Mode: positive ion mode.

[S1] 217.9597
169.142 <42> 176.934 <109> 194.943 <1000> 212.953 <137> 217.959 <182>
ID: Likely inorganic or metal-containing ion. Retention time: 5.4 min.

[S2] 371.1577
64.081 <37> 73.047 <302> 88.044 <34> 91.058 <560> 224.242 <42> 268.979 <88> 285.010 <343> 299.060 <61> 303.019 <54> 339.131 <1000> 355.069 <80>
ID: The ion is C18H24N2NaO5+. This ion alone may not settle the call. Some main peaks are unassigned, so the spectrum may be mixed. Retention time: 8.1 min.

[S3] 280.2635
55.055 <285>(C4H7+) 67.055 <539>(C5H7+) 69.070 <724>(C5H9+) 81.070 <1000>(C6H9+) 83.086 <586>(C6H11+) 93.070 <288>(C7H9+) 95.086 <949>(C7H11+) 97.102 <484>(C7H13+) 109.102 <669>(C8H13+) 123.117 <288>(C9H15+) 133.102 <290>(C10H13+) 245.225 <518> 263.237 <495>(C18H31O+) 280.261 <261>(C18H34NO+ precursor)
ID: Tentatively the lipid FA 18:2 amide (C18H33NO, [M+H]+). Retention time: 11.3 min.

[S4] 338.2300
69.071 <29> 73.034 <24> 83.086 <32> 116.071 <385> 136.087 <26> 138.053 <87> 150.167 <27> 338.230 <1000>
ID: By mass alone: 136.087 C7H10N3+, 116.071 C5H10NO2+. Ranked ion formulas (unconfirmed): C15H28N7O2+ (score 0.17, explains 62%). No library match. Retention time: 11.6 min.

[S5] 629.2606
216.998 <71>(C7H5O8+) 453.155 <125>(C25H25O8+) 455.209 <198>(C27H27N4O3+) 467.169 <128>(C24H25N3O7+•) 468.176 <64> 481.188 <95> 482.190 <592> 541.243 <39> 569.239 <1000>(C32H33N4O6+) 570.242 <40> 597.227 <36> 600.221 <48> 601.268 <44>(C33H37N4O7+) 629.261 <473>(C34H37N4O8+ precursor)
ID: Tentative composition C34H37N4O8+. Retention time: 12.2 min.

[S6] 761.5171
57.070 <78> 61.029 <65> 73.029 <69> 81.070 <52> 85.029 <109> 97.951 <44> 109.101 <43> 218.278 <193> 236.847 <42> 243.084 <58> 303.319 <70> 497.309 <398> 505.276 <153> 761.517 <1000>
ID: By mass alone: 85.029 C4H5O2+, 81.070 C6H9+, 73.029 C3H5O2+, 57.070 C4H9+. No confident formula. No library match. Retention time: 12.3 min.

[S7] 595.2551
407.223 <27> 434.211 <48> 435.218 <83> 449.197 <33> 461.193 <16> 462.203 <111>(C26H28N3O5+) 463.214 <48>(C29H27N4O2+) 475.211 <18> 507.244 <108> 535.234 <531>(C32H31N4O4+) 567.258 <85> 595.255 <1000>(C34H35N4O6+ precursor)
ID: Tentative composition C34H35N4O6+. This ion alone may not settle the call. Retention time: 12.3 min.

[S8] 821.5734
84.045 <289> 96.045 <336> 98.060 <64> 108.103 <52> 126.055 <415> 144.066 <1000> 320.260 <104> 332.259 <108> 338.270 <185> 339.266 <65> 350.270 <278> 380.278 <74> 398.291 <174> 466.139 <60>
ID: By mass alone: 144.066 C6H10NO3+, 126.055 C6H8NO2+, 98.060 C5H8NO+, 96.045 C5H6NO+, 84.045 C4H6NO+. No confident formula. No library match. Retention time: 12.5 min.

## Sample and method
Organism or sample type: Synechococcus elongatus PCC 7942
Acquired on: Q Exactive HF
Sample metadata: material: cell pellet; method: C18 reverse phase, positive ESI, Q Exactive HF; extract: methanol-water (4:1)
Study: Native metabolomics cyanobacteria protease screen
